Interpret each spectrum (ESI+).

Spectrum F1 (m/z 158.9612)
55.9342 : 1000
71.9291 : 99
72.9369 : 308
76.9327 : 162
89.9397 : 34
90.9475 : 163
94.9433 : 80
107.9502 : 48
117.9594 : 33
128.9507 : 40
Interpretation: Reads as inorganic or metal-containing ion. Confidence 0.80. RT 503 s.

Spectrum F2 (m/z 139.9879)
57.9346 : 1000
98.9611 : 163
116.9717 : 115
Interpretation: Reads as inorganic or metal-containing ion. Confidence 0.80. RT 503 s.

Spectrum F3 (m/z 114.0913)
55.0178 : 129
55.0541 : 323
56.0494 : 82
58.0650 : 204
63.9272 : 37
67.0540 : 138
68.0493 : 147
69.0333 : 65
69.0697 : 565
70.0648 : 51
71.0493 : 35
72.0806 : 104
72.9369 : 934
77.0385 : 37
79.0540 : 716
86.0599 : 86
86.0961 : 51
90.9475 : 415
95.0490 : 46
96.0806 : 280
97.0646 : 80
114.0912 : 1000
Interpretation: Ion C6H12NO+, likely [M+H]+ of C6H11NO; structure open. Confidence 0.79. RT 502 s.
Peak formulas, by exact mass: 114.0912: C6H12NO+ precursor | 97.0646: C6H9O+ loss of NH3 | 96.0806: C6H10N+ loss of H2O | 86.0961: C5H12N+ loss of CO | 86.0599: C4H8NO+ loss of C2H4 | 79.0540: C6H7+ loss of H2O + NH3 | 72.0806: C4H10N+ loss of C2H2O | 70.0648: C4H8N+ loss of C2H4O | 69.0697: C5H9+ loss of CH3NO | 69.0333: C4H5O+ loss of C2H7N | 68.0493: C4H6N+ loss of C2H6O | 67.0540: C5H7+ loss of CH5NO | 58.0650: C3H8N+ loss of C3H4O | 56.0494: C3H6N+ loss of C3H6O | 55.0541: C4H7+ loss of C2H5NO | 55.0178: C3H3O+ loss of C3H9N
Structure candidates, most likely first: Caprolactam, OC1=NCCCCC1 as [M+H]+: 12% | Aminocaproic acid, NCCCCCC(=O)O as [M+H-H2O]+: 4% | Leucine, CC(C)CC(N)C(=O)O as [M+H-H2O]+: 4% | 3-iminohexan-2-one, CCCC(=N)C(C)=O as [M+H]+: 3% | something else: 77%

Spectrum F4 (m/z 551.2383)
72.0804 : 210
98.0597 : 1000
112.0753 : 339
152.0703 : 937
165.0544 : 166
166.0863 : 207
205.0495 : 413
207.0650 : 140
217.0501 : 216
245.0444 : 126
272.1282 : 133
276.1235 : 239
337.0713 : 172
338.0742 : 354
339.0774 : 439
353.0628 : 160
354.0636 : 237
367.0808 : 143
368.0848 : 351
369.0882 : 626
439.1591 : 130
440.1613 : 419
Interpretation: Ion C30H35N2O8+, likely [M+H]+ of C30H34N2O8; structure open. This scan alone may not settle the call. Confidence 0.87. RT 496 s.
Peak formulas, by exact mass: 440.1613: C28H24O5+• | 367.0808: C20H15O7+ | 338.0742: C14H14N2O8+• | 276.1235: C15H18NO4+ | 272.1282: C16H18NO3+ | 245.0444: C13H9O5+ | 207.0650: C11H11O4+ | 205.0495: C11H9O4+ | 166.0863: C9H12NO2+ | 165.0544: C9H9O3+ | 152.0703: C8H10NO2+ | 112.0753: C6H10NO+ | 98.0597: C5H8NO+ | 72.0804: C4H10N+

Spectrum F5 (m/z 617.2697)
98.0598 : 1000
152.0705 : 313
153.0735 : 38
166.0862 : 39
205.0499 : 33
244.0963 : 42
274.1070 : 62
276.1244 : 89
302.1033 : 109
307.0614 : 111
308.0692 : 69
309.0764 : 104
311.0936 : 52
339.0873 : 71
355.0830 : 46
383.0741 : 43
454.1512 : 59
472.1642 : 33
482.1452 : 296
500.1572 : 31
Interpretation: Fragments with one fitting formula: 152.0705 C8H10NO2+, 98.0598 C5H8NO+. RT 505 s.

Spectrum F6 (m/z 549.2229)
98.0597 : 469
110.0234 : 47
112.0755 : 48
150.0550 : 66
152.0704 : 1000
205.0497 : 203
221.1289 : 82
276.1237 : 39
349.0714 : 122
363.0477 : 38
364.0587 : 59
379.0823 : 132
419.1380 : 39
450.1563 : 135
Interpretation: Fragments with one fitting formula: 152.0704 C8H10NO2+, 98.0597 C5H8NO+. RT 504 s.

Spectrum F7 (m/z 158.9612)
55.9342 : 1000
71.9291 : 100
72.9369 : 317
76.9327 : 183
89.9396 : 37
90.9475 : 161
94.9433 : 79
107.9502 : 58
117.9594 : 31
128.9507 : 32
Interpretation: Reads as inorganic or metal-containing ion. Confidence 0.80. RT 506 s.

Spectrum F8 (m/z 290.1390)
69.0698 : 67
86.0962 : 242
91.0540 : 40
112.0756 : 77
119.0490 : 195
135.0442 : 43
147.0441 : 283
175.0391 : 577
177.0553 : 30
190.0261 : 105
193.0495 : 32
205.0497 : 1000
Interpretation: [M+H]+ of C16H19NO4; a weak lead is COc1cc2c(cc1C=CC(=O)N1CCCCC1)OCO2 or something close to it. Confidence 0.52. RT 499 s.
Peak formulas, by exact mass: 205.0497: C11H9O4+ loss of C5H11N | 190.0261: C10H6O4+• | 175.0391: C10H7O3+ | 147.0441: C9H7O2+ | 135.0442: C8H7O2+ | 119.0490: C8H7O+ | 112.0756: C6H10NO+ | 86.0962: C5H12N+ | 69.0698: C5H9+
Structure candidates for C16H19NO4 [M+H]+, most likely first: COc1cc2c(cc1C=CC(=O)N1CCCCC1)OCO2: 38% | COc1cc(C=CC(=O)N2CCCCC2)cc2c1OCO2: 4% | something else: 58%

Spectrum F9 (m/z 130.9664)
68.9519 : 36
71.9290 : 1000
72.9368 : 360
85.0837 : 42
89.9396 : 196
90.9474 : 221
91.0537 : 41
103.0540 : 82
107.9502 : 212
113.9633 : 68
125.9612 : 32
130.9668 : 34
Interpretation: Reads as inorganic or metal-containing ion. Confidence 0.80. RT 504 s.

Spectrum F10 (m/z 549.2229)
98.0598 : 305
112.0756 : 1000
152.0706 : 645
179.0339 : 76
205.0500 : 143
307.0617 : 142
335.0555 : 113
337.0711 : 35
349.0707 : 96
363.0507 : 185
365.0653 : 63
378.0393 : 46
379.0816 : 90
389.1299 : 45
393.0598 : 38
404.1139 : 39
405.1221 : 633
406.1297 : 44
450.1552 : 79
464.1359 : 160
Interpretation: Fragments with one fitting formula: 152.0706 C8H10NO2+, 112.0756 C6H10NO+, 98.0598 C5H8NO+. RT 497 s.

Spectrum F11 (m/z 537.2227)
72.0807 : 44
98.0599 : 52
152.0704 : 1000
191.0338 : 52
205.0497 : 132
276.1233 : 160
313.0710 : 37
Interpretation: Ion C29H33N2O8+, likely [M+H]+ of C29H32N2O8; structure open. Class: Benzodioxoles. Confidence 0.88. RT 496 s.
Peak formulas, by exact mass: 276.1233: C15H18NO4+ | 205.0497: C11H9O4+ | 191.0338: C10H7O4+ | 152.0704: C8H10NO2+ | 98.0599: C5H8NO+ | 72.0807: C4H10N+

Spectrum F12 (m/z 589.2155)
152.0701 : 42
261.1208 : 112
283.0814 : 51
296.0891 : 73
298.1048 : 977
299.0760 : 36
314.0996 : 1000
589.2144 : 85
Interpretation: Formula candidates: C30H34N2NaO9+ (score 0.29, explains 94%). RT 497 s.

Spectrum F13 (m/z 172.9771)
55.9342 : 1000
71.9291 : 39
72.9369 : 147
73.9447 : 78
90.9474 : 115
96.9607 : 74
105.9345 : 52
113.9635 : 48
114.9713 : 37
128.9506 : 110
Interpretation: Reads as inorganic or metal-containing ion. Confidence 0.80. RT 504 s.

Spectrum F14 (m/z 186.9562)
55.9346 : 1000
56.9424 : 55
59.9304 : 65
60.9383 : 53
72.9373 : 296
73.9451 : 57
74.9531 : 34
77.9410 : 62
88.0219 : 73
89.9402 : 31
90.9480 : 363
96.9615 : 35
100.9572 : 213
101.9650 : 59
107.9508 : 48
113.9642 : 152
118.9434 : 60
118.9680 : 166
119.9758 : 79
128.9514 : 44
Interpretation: Reads as inorganic or metal-containing ion. Confidence 0.80. RT 505 s.

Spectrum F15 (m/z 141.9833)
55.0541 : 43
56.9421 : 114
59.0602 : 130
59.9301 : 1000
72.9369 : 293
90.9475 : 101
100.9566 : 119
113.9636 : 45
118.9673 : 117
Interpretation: Reads as inorganic or metal-containing ion. Confidence 0.80. RT 501 s.

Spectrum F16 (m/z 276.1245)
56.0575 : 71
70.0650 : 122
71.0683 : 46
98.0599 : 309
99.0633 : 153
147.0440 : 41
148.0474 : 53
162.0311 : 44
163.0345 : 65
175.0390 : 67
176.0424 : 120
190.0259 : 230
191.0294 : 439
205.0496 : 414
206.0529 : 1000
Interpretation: The ion is C15H18NO4+. Much of the strong signal is not assigned to this ion. RT 509 s.

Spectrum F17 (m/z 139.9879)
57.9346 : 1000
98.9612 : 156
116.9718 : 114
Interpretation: Reads as inorganic or metal-containing ion. Confidence 0.80. RT 500 s.

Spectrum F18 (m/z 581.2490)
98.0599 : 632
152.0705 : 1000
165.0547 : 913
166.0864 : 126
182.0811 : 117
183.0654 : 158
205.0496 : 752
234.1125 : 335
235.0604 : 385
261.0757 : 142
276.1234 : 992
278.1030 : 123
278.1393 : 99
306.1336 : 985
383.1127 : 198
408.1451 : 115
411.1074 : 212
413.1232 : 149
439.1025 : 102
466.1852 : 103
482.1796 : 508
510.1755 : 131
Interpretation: [M+H]+ of C31H36N2O9; a weak lead is COc1cc2c(cc1C1C(C(=O)N3CCCC3)C(c3cc4c(c(OC)c3OC)OCO4)C1C(=O)N1CCCC1)OCO2 or something close to it. Class: Benzodioxoles. Confidence 0.52. RT 500 s.
Peak formulas, by exact mass: 510.1755: C27H28NO9+ loss of C4H9N | 482.1796: C26H28NO8+ loss of C5H9NO | 466.1852: C26H28NO7+ | 439.1025: C23H19O9+ | 413.1232: C22H21O8+ | 411.1074: C22H19O8+ | 383.1127: C21H19O7+ | 306.1336: C16H20NO5+ | 276.1234: C15H18NO4+ | 261.0757: C14H13O5+ | 235.0604: C12H11O5+ | 234.1125: C13H16NO3+ | 205.0496: C11H9O4+ | 183.0654: C9H11O4+ | 182.0811: C9H12NO3+ | 166.0864: C9H12NO2+ | 165.0547: C9H9O3+ | 152.0705: C8H10NO2+ | 98.0599: C5H8NO+
Structure candidates for C31H36N2O9 [M+H]+, most likely first: COc1cc2c(cc1C1C(C(=O)N3CCCC3)C(c3cc4c(c(OC)c3OC)OCO4)C1C(=O)N1CCCC1)OCO2: 26% | something else: 74%

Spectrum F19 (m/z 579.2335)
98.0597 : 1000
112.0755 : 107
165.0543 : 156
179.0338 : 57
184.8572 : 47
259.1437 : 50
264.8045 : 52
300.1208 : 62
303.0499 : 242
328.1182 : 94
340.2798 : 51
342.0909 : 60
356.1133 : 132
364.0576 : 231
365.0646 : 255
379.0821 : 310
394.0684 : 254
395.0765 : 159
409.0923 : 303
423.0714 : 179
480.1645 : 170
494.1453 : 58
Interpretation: Fragments with one fitting formula: 112.0755 C6H10NO+, 98.0597 C5H8NO+. Formula candidates: C31H35N2O9+ (score 0.11, explains 85%). RT 496 s.

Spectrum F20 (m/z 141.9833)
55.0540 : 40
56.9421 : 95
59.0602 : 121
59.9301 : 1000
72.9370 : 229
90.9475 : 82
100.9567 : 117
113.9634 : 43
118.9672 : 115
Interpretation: Reads as inorganic or metal-containing ion. Confidence 0.80. RT 497 s.

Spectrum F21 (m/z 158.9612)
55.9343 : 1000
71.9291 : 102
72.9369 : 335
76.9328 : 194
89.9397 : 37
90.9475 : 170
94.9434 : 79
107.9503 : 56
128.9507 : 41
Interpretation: Reads as inorganic or metal-containing ion. Confidence 0.80. RT 498 s.

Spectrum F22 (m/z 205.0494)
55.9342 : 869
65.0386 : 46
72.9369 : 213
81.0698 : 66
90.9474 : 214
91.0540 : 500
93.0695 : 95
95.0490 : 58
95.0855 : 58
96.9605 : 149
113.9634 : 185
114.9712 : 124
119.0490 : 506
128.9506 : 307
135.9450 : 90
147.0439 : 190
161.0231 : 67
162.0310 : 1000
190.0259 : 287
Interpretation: Tentative composition C11H9O4+. May be an in-source fragment. Confidence 0.76. RT 499 s.
Peak formulas, by exact mass: 190.0259: C10H6O4+• | 162.0310: C9H6O3+• | 161.0231: C9H5O3+ loss of C2H4O | 147.0439: C9H7O2+ loss of C2H2O2 | 119.0490: C8H7O+ loss of C3H2O3 | 91.0540: C7H7+ | 65.0386: C5H5+

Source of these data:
Sample origin: Piper
MS platform: Orbitrap ID-X
Preparation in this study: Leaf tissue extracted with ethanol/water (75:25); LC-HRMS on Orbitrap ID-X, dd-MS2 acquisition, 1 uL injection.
Sample: extract: ethanol/water 75:25; method: LC-HRMS Orbitrap ID-X, dd-MS2, 1 uL injection; material: leaf
Study: Piper Plants LC-HRMS Screening
Repository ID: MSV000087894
